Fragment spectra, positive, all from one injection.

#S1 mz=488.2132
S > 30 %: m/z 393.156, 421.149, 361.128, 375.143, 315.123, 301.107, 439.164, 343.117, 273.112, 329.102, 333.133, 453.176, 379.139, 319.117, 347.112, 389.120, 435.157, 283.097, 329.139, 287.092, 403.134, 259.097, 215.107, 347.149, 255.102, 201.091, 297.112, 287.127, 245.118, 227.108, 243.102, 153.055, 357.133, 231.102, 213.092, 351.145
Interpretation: Ion formula probably C22H34NO11+. Retention 6.5 min.
Assigned peaks: 453.176: C22H29O10+ (loss of H2O + NH3); 421.149: C21H25O9+ (loss of CH9NO2); 393.156: C20H25O8+ (loss of C2H9NO3); 379.139: C19H23O8+; 361.128: C19H21O7+; 351.145: C18H23O7+; 347.149: C19H23O6+; 343.117: C19H19O6+; 329.139: C19H21O5+; 259.097: C15H15O4+; 255.102: C16H15O3+; 245.118: C15H17O3+; 243.102: C15H15O3+; 231.102: C14H15O3+; 227.108: C15H15O2+; 215.107: C14H15O2+; 213.092: C14H13O2+; 201.091: C13H13O2+; 153.055: C8H9O3+

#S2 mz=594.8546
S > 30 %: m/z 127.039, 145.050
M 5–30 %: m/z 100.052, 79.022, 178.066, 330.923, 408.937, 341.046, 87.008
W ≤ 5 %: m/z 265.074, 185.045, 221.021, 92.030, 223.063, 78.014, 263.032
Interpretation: By mass alone: 145.050 C6H9O4+, 127.039 C6H7O3+, 87.008 C3H3O3+. Formula: undetermined. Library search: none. Retention 6.5 min.

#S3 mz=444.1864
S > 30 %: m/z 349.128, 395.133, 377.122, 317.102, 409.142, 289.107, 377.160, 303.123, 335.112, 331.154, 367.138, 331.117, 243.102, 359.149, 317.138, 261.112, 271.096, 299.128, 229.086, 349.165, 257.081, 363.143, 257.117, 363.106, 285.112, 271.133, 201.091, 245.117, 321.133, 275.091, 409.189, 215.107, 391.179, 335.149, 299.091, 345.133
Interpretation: Likely formula C20H26O10 ([M+NH4]+, ion C20H30NO10+). Retention 6.5 min.

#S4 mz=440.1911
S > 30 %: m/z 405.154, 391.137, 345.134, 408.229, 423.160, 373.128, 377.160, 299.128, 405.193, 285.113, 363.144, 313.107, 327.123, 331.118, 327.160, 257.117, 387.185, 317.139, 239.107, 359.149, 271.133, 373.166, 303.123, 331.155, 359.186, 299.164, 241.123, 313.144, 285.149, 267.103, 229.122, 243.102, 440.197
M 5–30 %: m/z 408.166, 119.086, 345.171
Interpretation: Ion formula C21H30NO9+; adduct and structure open. Retention 6.5 min.
Assigned peaks: 440.197: C21H30NO9+ (precursor); 408.166: C20H26NO8+ (loss of CH4O); 377.160: C20H25O7+ (loss of CH5NO2); 373.128: C20H21O7+ (loss of CH9NO2); 363.144: C19H23O7+ (loss of C2H7NO2); 359.149: C20H23O6+ (loss of CH7NO3); 345.171: C20H25O5+ (loss of CH5NO4); 345.134: C19H21O6+ (loss of C2H9NO3); 331.155: C19H23O5+; 331.118: C18H19O6+; 327.160: C20H23O4+; 327.123: C19H19O5+; 317.139: C18H21O5+; 313.144: C19H21O4+; 313.107: C18H17O5+; 303.123: C17H19O5+; 299.164: C19H23O3+; 299.128: C18H19O4+; 285.149: C18H21O3+; 271.133: C17H19O3+; 257.117: C16H17O3+; 243.102: C15H15O3+; 241.123: C16H17O2+; 239.107: C16H15O2+; 229.122: C15H17O2+; 119.086: C9H11+

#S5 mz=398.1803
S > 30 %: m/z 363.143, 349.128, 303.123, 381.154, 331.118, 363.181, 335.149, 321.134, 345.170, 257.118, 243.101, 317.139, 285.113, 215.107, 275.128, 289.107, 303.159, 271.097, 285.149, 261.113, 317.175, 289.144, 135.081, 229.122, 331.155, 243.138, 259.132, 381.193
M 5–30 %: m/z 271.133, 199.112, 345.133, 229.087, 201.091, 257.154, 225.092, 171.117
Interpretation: Likely formula C19H24O8 ([M+NH4]+, ion C19H28NO8+). Retention 6.6 min.
Assigned peaks: 349.128: C18H21O7+ (loss of CH7NO); 335.149: C18H23O6+ (loss of CH5NO2); 331.118: C18H19O6+ (loss of CH9NO2); 321.134: C17H21O6+ (loss of C2H7NO2); 317.139: C18H21O5+ (loss of CH7NO3); 303.159: C18H23O4+ (loss of CH5NO4); 303.123: C17H19O5+ (loss of C2H9NO3); 289.144: C17H21O4+; 289.107: C16H17O5+; 285.149: C18H21O3+; 285.113: C17H17O4+; 275.128: C16H19O4+; 271.133: C17H19O3+; 271.097: C16H15O4+; 261.113: C15H17O4+; 257.154: C17H21O2+; 257.118: C16H17O3+; 243.138: C16H19O2+; 229.122: C15H17O2+; 215.107: C14H15O2+; 201.091: C13H13O2+; 199.112: C14H15O+; 171.117: C13H15+; 135.081: C9H11O+

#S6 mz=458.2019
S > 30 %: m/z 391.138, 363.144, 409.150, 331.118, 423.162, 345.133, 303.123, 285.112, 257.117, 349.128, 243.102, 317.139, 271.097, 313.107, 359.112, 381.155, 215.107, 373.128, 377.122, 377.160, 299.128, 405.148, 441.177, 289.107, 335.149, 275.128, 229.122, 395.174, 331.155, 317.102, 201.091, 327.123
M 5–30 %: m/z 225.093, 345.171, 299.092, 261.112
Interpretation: Likely formula C21H28O10 ([M+NH4]+, ion C21H32NO10+). Retention 6.6 min.
Assigned peaks: 441.177: C21H29O10+ (loss of NH3); 409.150: C20H25O9+ (loss of CH7NO); 381.155: C19H25O8+ (loss of C2H7NO2); 377.160: C20H25O7+ (loss of CH7NO3); 363.144: C19H23O7+ (loss of C2H9NO3); 349.128: C18H21O7+; 345.171: C20H25O5+; 345.133: C19H21O6+; 335.149: C18H23O6+; 331.155: C19H23O5+; 331.118: C18H19O6+; 327.123: C19H19O5+; 317.139: C18H21O5+; 313.107: C18H17O5+; 299.128: C18H19O4+; 275.128: C16H19O4+; 261.112: C15H17O4+; 243.102: C15H15O3+; 229.122: C15H17O2+; 215.107: C14H15O2+; 201.091: C13H13O2+

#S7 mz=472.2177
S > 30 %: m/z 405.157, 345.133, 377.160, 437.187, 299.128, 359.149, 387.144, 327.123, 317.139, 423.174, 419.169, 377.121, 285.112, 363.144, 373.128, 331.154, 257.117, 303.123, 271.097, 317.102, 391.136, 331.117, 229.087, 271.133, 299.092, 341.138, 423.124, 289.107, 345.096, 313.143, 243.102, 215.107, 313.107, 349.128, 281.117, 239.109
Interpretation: Likely formula C22H30O10 ([M+NH4]+, ion C22H34NO10+). Retention 6.6 min.

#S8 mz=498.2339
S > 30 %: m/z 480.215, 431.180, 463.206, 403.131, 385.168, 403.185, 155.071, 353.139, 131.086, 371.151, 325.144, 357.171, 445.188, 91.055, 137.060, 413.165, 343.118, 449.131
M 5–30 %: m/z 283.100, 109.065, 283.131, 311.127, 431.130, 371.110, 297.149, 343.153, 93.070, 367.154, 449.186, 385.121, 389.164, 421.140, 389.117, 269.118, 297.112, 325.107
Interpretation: Ion formula C24H36NO10+; adduct and structure open. This scan alone may not settle the call. Some main peaks are unassigned, so the spectrum may be mixed. Retention 6.6 min.

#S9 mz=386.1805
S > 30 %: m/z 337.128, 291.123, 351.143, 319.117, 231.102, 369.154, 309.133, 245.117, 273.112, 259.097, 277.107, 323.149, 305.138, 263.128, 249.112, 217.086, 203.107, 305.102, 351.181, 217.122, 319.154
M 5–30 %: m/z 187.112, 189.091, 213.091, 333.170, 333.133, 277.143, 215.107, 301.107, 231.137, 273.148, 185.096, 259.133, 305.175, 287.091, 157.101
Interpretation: Likely formula C18H24O8 ([M+NH4]+, ion C18H28NO8+). Retention 6.6 min.
Assigned peaks: 369.154: C18H25O8+ (loss of NH3); 323.149: C17H23O6+ (loss of CH5NO2); 319.117: C17H19O6+ (loss of CH9NO2); 309.133: C16H21O6+ (loss of C2H7NO2); 305.138: C17H21O5+ (loss of CH7NO3); 305.102: C16H17O6+ (loss of C2H11NO2); 301.107: C17H17O5+ (loss of CH11NO3); 291.123: C16H19O5+ (loss of C2H9NO3); 287.091: C16H15O5+ (loss of C2H13NO3); 277.107: C15H17O5+; 273.148: C17H21O3+; 273.112: C16H17O4+; 263.128: C15H19O4+; 259.133: C16H19O3+; 259.097: C15H15O4+; 245.117: C15H17O3+; 203.107: C13H15O2+; 189.091: C12H13O2+; 187.112: C13H15O+; 185.096: C13H13O+; 157.101: C12H13+

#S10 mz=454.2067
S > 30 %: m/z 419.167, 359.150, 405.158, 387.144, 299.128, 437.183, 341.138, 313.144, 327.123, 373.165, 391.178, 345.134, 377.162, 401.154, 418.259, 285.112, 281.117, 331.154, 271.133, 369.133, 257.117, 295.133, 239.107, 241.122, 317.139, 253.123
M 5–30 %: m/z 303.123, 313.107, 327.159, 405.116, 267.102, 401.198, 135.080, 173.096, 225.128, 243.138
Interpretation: Likely formula C22H28O9 ([M+NH4]+, ion C22H32NO9+). Retention 6.6 min.
Assigned peaks: 437.183: C22H29O9+ (loss of NH3); 387.144: C21H23O7+ (loss of CH9NO2); 373.165: C21H25O6+ (loss of CH7NO3); 369.133: C21H21O6+ (loss of CH11NO3); 359.150: C20H23O6+ (loss of C2H9NO3); 345.134: C19H21O6+; 341.138: C20H21O5+; 331.154: C19H23O5+; 327.159: C20H23O4+; 327.123: C19H19O5+; 317.139: C18H21O5+; 313.144: C19H21O4+; 303.123: C17H19O5+; 295.133: C19H19O3+; 271.133: C17H19O3+; 243.138: C16H19O2+; 241.122: C16H17O2+; 239.107: C16H15O2+; 225.128: C16H17O+; 173.096: C12H13O+; 135.080: C9H11O+

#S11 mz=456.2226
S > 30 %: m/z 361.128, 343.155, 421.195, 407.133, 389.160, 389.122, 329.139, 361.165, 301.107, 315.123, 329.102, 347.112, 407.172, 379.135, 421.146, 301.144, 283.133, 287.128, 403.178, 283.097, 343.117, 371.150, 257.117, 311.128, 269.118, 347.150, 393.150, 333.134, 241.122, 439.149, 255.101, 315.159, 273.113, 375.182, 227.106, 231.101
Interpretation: Likely formula C22H30O9 ([M+NH4]+, ion C22H34NO9+). Some main peaks are unassigned, so the spectrum may be mixed. Retention 6.6 min.

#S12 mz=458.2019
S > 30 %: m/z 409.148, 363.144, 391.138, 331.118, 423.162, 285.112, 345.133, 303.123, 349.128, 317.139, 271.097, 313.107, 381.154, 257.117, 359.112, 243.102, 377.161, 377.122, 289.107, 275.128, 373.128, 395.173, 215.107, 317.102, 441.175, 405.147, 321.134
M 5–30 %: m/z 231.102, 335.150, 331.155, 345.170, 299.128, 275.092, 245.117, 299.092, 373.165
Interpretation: Likely formula C21H28O10 ([M+NH4]+, ion C21H32NO10+). Retention 6.7 min.
Assigned peaks: 381.154: C19H25O8+ (loss of C2H7NO2); 377.161: C20H25O7+ (loss of CH7NO3); 363.144: C19H23O7+ (loss of C2H9NO3); 349.128: C18H21O7+; 345.170: C20H25O5+; 345.133: C19H21O6+; 335.150: C18H23O6+; 331.155: C19H23O5+; 331.118: C18H19O6+; 321.134: C17H21O6+; 317.139: C18H21O5+; 313.107: C18H17O5+; 299.128: C18H19O4+; 275.128: C16H19O4+; 245.117: C15H17O3+; 243.102: C15H15O3+; 231.102: C14H15O3+; 215.107: C14H15O2+

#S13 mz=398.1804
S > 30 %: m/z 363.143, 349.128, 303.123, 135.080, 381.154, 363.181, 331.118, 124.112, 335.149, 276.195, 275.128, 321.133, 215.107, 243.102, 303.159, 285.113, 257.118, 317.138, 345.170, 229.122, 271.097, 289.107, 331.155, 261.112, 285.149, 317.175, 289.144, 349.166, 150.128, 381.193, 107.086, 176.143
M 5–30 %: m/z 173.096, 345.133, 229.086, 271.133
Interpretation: Ion formula C19H28NO8+; adduct and structure open. Retention 6.7 min.
Assigned peaks: 349.128: C18H21O7+ (loss of CH7NO); 335.149: C18H23O6+ (loss of CH5NO2); 331.118: C18H19O6+ (loss of CH9NO2); 321.133: C17H21O6+ (loss of C2H7NO2); 317.138: C18H21O5+ (loss of CH7NO3); 303.159: C18H23O4+ (loss of CH5NO4); 303.123: C17H19O5+ (loss of C2H9NO3); 289.144: C17H21O4+; 289.107: C16H17O5+; 285.149: C18H21O3+; 285.113: C17H17O4+; 275.128: C16H19O4+; 271.133: C17H19O3+; 271.097: C16H15O4+; 261.112: C15H17O4+; 257.118: C16H17O3+; 229.122: C15H17O2+; 215.107: C14H15O2+; 176.143: C12H18N+; 173.096: C12H13O+; 150.128: C10H16N+; 135.080: C9H11O+; 107.086: C8H11+

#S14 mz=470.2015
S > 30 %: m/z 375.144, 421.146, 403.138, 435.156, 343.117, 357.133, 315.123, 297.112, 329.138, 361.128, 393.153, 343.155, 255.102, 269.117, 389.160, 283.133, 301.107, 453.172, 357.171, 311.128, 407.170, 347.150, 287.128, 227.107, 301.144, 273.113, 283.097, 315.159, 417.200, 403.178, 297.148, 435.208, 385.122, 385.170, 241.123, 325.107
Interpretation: Ion formula C22H32NO10+; adduct and structure open. Retention 6.7 min.

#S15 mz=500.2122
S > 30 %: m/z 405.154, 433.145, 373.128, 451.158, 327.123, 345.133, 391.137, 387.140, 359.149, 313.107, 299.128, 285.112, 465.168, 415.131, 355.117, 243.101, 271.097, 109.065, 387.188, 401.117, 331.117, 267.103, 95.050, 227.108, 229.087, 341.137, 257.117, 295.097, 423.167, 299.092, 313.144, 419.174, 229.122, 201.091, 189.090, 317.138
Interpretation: Likely formula C23H30O11 ([M+NH4]+, ion C23H34NO11+). Retention 6.7 min.

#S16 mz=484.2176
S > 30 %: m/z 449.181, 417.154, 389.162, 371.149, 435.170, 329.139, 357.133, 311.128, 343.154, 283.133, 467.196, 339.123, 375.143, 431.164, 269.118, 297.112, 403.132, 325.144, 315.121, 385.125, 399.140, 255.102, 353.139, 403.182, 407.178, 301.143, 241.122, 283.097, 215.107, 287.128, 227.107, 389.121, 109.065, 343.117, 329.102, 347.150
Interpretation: Likely formula C23H30O10 ([M+NH4]+, ion C23H34NO10+). Retention 6.7 min.

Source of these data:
Source given for the study: environmental samples
Mass spectrometer: Q Exactive
Preparation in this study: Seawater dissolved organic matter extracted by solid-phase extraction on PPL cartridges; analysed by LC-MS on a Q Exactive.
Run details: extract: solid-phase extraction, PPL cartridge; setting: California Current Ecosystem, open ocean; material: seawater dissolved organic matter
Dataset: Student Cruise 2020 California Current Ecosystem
